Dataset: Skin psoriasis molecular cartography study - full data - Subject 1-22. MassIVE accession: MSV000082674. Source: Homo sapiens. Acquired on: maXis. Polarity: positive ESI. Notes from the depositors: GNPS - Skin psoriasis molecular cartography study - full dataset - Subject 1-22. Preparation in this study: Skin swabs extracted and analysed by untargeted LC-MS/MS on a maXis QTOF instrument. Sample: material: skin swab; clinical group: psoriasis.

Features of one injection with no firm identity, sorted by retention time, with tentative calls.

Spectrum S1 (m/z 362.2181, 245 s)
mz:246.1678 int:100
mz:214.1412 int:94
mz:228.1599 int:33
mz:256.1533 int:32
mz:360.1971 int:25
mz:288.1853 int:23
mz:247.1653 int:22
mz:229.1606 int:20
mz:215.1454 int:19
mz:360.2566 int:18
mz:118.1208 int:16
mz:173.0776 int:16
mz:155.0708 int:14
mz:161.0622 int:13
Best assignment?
Fragments with one fitting formula: 155.0708 C8H11O3+.

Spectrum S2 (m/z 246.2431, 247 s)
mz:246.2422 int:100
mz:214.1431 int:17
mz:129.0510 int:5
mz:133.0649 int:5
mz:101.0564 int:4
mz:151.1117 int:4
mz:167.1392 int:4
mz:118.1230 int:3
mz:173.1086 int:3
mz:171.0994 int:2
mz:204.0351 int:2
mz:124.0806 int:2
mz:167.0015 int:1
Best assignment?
Composition C14H32NO2+; not identified further. This scan alone may not settle the call.

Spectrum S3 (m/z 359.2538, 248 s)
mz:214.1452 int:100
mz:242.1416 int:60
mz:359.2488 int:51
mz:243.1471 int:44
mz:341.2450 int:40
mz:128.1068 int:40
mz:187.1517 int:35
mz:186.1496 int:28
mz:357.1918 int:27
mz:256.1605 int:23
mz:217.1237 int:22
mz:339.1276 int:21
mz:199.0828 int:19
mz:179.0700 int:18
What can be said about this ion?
Precursor loses H2O to 341.2450. Formula candidates: C18H35N2O5+ (score 0.72, explains 50%). If right, neutral C18H34N2O5, [M+H]+. Assuming C18H35N2O5+: fragments: 341.2450 C18H33N2O4+, 214.1452 C11H20NO3+, 186.1496 C10H20NO2+, 179.0700 C10H11O3+, 128.1068 C7H14NO+.

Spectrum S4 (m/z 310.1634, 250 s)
mz:310.1599 int:100 <C14H25NNaO5+ precursor>
mz:228.1586 int:75
mz:229.1602 int:12
mz:193.0966 int:12
mz:209.1571 int:10
mz:140.0667 int:10
mz:245.0706 int:9
mz:155.0683 int:8 <C6H12NaO3+>
mz:227.1314 int:8
mz:240.9252 int:6
mz:125.0552 int:4
Annotation?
Likely formula C14H25NO5 ([M+Na]+, ion C14H25NNaO5+). This ion alone may not settle the call. Confidence 0.90.

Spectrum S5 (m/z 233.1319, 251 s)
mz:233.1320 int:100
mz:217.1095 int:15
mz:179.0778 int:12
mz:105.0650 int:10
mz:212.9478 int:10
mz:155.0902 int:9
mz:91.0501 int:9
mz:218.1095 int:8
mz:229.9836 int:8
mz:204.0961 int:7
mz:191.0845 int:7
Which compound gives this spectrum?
Composition C18H17+; not identified further. This scan alone may not settle the call.

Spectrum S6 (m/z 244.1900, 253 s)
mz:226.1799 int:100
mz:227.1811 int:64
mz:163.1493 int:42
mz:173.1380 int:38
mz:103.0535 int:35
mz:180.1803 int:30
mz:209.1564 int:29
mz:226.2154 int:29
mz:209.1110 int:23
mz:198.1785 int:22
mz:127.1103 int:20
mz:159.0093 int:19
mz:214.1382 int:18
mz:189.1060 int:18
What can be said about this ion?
Likely formula C13H25NO3 ([M+H]+, ion C13H26NO3+). Some main peaks are unassigned, so the spectrum may be mixed.

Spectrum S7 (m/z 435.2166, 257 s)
mz:415.2114 int:100 <C24H31O6+>
mz:397.2013 int:48
mz:357.1687 int:37
mz:435.2223 int:36 <C24H32FO6+ precursor>
mz:311.1607 int:33
mz:293.1520 int:32
mz:358.1706 int:27
mz:398.2032 int:26
mz:339.1560 int:25
mz:416.2149 int:23
mz:297.1591 int:21
mz:223.1093 int:18
mz:265.1592 int:16
mz:253.1600 int:16
What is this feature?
Likely Triamcinolone acetonide, CC1(C)OC2CC3C4CC=C5CC(=O)C=CC5(C)C4(F)C(O)CC3(C)C2(C(=O)CO)O1 or a close isomer (C24H31FO6, [M+H]+). This scan alone may not settle the call. Confidence 0.76.
Structure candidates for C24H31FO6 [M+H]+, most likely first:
  Triamcinolone acetonide, CC1(C)OC2CC3C4CC=C5CC(=O)C=CC5(C)C4(F)C(O)CC3(C)C2(C(=O)CO)O1, p=0.40
  CC1(C)OC2CC3C4CCC5=CCC(=O)C6OC(CC3(C)C2(C(=O)CO)O1)C4(F)C56C, p=0.05
  CC1(C)OC2CC3C4CCC56C=CC(=O)C5C6(C)C4(F)C(O)CC3(C)C2(C(=O)CO)O1, p=0.03
  not listed, p=0.52

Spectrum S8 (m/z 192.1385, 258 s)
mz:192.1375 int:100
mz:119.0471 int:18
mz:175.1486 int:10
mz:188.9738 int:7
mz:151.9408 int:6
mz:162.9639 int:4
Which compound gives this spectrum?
Composition C12H18NO+; not identified further.

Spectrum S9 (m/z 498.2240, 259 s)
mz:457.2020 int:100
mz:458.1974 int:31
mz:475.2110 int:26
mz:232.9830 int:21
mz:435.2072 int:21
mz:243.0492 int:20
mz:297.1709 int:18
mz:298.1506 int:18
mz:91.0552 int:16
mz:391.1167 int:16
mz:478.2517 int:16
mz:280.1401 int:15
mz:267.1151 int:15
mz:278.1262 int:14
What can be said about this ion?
Fragments with one fitting formula: 91.0552 C7H7+.

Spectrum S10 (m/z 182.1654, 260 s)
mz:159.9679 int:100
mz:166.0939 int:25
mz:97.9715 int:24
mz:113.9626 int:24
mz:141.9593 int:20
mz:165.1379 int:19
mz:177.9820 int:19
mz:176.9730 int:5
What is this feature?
Best ion formula, uncertain: C10H20N3+. This scan alone may not settle the call. Some main peaks are unassigned, so the spectrum may be mixed.

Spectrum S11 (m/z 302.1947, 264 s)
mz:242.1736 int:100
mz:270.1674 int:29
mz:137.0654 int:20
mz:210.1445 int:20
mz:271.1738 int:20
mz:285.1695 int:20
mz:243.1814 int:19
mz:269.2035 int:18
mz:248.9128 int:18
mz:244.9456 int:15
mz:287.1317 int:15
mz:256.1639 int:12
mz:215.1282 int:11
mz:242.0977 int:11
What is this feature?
Best ion formula, uncertain: C15H28NO5+. This scan alone may not settle the call.

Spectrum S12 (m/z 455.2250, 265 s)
mz:455.2284 int:100 <C21H36NaO9+ precursor>
mz:211.0929 int:11 <C9H16NaO4+>
mz:212.0890 int:7
mz:267.1175 int:7
mz:171.1024 int:6 <C9H15O3+>
mz:184.0980 int:5
mz:352.2891 int:5
mz:334.1349 int:5
mz:309.1895 int:4 <C14H29O7+>
mz:267.1928 int:4 <C14H28NaO3+>
mz:375.0444 int:4
mz:452.2864 int:4
mz:340.1712 int:3
mz:439.2327 int:3
Best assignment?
Best ion formula, uncertain: C21H36NaO9+.

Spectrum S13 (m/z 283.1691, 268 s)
mz:283.1704 int:100 <C19H23O2+ precursor>
mz:107.0497 int:71 <C7H7O+>
mz:189.1255 int:12
mz:133.0633 int:9
mz:108.0590 int:5
mz:190.1367 int:5
mz:160.0813 int:5
mz:265.1539 int:5
mz:181.0857 int:4
mz:267.1794 int:4
mz:187.1671 int:3
mz:281.1560 int:3
Which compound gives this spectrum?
Composition C19H23O2+; not identified further. This scan alone may not settle the call. Confidence 0.95.
Structure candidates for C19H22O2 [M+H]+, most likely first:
  1-(4-hydroxyphenyl)-7-phenylheptan-3-one, O=C(CCCCc1ccccc1)CCc1ccc(O)cc1, p=0.14
  not listed, p=0.86

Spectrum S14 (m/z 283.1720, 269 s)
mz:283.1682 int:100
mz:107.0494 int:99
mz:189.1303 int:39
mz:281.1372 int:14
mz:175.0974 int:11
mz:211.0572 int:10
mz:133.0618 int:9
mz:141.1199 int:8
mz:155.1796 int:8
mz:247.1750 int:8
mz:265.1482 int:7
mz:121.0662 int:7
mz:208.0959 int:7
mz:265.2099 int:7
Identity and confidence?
Fragments with one fitting formula: 155.1796 C11H23+. Formula candidates: C16H27O2S+ (score 0.08, explains 36%).

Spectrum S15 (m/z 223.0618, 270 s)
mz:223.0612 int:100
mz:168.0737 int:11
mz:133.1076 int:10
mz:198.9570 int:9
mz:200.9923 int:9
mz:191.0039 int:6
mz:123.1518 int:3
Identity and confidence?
Best ion formula, uncertain: C11H11O5+. This scan alone may not settle the call.

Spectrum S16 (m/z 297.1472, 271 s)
mz:107.0499 int:100 <C7H7O+>
mz:257.2502 int:31
mz:115.0757 int:21 <C6H11O2+>
mz:101.0587 int:21 <C5H9O2+>
mz:108.0490 int:21
mz:263.1888 int:14
mz:251.0398 int:14
mz:159.0306 int:13
mz:133.0582 int:11
mz:295.2310 int:9
mz:155.0637 int:8
mz:116.8923 int:7
mz:133.9346 int:6
mz:251.2288 int:5
What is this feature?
Best ion formula, uncertain: C19H21O3+. Confidence 0.81.
Structure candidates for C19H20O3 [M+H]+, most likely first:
  Platyphyllenone, O=C(C=CCCc1ccc(O)cc1)CCc1ccc(O)cc1, p=0.18
  not listed, p=0.82

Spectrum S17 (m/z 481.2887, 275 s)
mz:481.2880 int:100 <C23H42N2NaO7+ precursor>
mz:228.1591 int:54 <C12H22NO3+>
mz:254.1363 int:19 <C11H21NNaO4+>
mz:313.2529 int:7 <C22H33O+>
mz:229.1615 int:6
What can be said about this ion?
Likely formula C23H42N2O7 ([M+Na]+, ion C23H42N2NaO7+). Confidence 0.76.

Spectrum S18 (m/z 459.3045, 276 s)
mz:228.1590 int:100 <C12H22NO3+>
mz:214.1437 int:52 <C11H20NO3+>
mz:459.3056 int:46 <C23H43N2O7+ precursor>
mz:342.1900 int:29 <C17H28NO6+>
mz:441.2968 int:12 <C23H41N2O6+>
mz:313.2481 int:12 <C17H33N2O3+>
mz:343.1910 int:11
mz:173.0821 int:10
mz:196.1313 int:10
mz:229.1635 int:10
mz:186.1475 int:9 <C10H20NO2+>
mz:100.1125 int:7 <C6H14N+>
mz:215.1463 int:6
Best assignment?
Best ion formula, uncertain: C23H43N2O7+. Confidence 0.51.

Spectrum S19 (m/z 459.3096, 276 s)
mz:214.1430 int:100 <C11H20NO3+>
mz:228.1595 int:94 <C12H22NO3+>
mz:342.1917 int:61 <C17H28NO6+>
mz:196.1341 int:40 <C11H18NO2+>
mz:441.2943 int:29 <C23H41N2O6+>
mz:313.2442 int:18
mz:186.1485 int:18 <C10H20NO2+>
mz:343.1979 int:17
mz:215.1455 int:17
mz:173.0840 int:14 <C11H11NO+•>
mz:229.1630 int:12
mz:100.1123 int:11 <C6H14N+>
mz:154.1221 int:10 <C9H16NO+>
mz:197.1350 int:7
Identity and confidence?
Best ion formula, uncertain: C23H43N2O7+. Confidence 0.51.

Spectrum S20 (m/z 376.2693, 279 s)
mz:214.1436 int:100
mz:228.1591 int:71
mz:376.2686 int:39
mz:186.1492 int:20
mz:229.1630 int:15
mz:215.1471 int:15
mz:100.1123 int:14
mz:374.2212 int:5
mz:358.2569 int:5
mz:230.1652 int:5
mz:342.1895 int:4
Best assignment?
Formula candidates: C19H38NO6+ (score 0.89, explains 67%). If right, neutral C19H37NO6, [M+H]+. Assuming C19H38NO6+: fragment formulas: 358.2569 C19H36NO5+, 228.1591 C12H22NO3+, 214.1436 C11H20NO3+, 186.1492 C10H20NO2+, 100.1123 C6H14N+.

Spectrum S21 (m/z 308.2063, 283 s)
mz:173.0802 int:100
mz:129.0540 int:86 <C6H9O3+>
mz:291.1800 int:79 <C14H27O6+>
mz:145.1229 int:50 <C8H17O2+>
mz:101.0601 int:27 <C5H9O2+>
mz:277.1651 int:16 <C13H25O6+>
mz:259.1552 int:12 <C13H23O5+>
mz:174.0833 int:12
mz:99.0450 int:7 <C5H7O2+>
mz:308.2022 int:6
mz:292.1844 int:5
What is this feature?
Likely formula C14H26O6 ([M+NH4]+, ion C14H30NO6+). Confidence 0.99.
Structure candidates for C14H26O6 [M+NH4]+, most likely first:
  CCCCOCCOCCOC(=O)CCCC(=O)OC (in silico), p=0.12
  not listed, p=0.88

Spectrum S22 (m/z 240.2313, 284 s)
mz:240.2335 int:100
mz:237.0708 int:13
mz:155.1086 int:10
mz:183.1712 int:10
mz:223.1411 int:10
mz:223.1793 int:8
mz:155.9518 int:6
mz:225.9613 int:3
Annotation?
Best ion formula, uncertain: C15H30NO+. This scan alone may not settle the call.

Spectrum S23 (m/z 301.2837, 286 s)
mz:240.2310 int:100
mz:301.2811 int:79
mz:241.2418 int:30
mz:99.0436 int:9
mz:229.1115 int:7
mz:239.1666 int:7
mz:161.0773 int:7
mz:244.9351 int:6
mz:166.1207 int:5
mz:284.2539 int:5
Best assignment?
Formula candidates: C17H37N2O2+ (score 0.39, explains 32%).

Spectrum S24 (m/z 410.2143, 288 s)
mz:242.1746 int:100 <C13H24NO3+>
mz:410.2144 int:94 <C19H33NNaO7+ precursor>
mz:243.1794 int:11
Identity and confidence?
Best ion formula, uncertain: C19H33NNaO7+. This ion alone may not settle the call. Confidence 0.72.

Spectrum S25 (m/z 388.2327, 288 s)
mz:242.1746 int:100 <C13H24NO3+>
mz:243.1768 int:16
mz:228.1610 int:14 <C12H22NO3+>
mz:388.2314 int:7 <C19H34NO7+ precursor>
mz:100.1113 int:6 <C6H14N+>
mz:210.1507 int:6
Identity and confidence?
Best ion formula, uncertain: C19H34NO7+. Confidence 0.73.

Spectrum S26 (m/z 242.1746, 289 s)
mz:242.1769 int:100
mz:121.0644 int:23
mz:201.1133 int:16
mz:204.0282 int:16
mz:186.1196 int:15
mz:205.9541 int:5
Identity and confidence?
Best ion formula, uncertain: C13H24NO3+.

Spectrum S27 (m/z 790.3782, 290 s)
mz:387.1805 int:100 <C22H27O6+>
mz:105.0695 int:36 <C8H9+>
mz:404.2067 int:32 <C22H30NO6+>
mz:409.1622 int:23 <C24H25O6+>
mz:267.1219 int:23 <C14H19O5+>
mz:388.1836 int:21
mz:121.0657 int:9 <C8H9O+>
mz:389.1855 int:8
mz:405.2097 int:7
What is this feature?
Best ion formula, uncertain: C44H56NO12+. This ion alone may not settle the call. Confidence 0.61.

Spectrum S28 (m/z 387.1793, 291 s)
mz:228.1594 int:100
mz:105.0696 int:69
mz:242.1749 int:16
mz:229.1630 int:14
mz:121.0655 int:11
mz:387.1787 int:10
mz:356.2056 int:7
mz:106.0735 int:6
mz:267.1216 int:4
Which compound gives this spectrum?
Likely formula C22H26O6 ([M+H]+, ion C22H27O6+). Some main peaks are unassigned, so the spectrum may be mixed.

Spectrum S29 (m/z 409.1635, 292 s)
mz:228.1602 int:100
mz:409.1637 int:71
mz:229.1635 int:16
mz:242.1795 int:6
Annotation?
Best ion formula, uncertain: C22H26NaO6+. This ion alone may not settle the call. Some main peaks are unassigned, so the spectrum may be mixed.
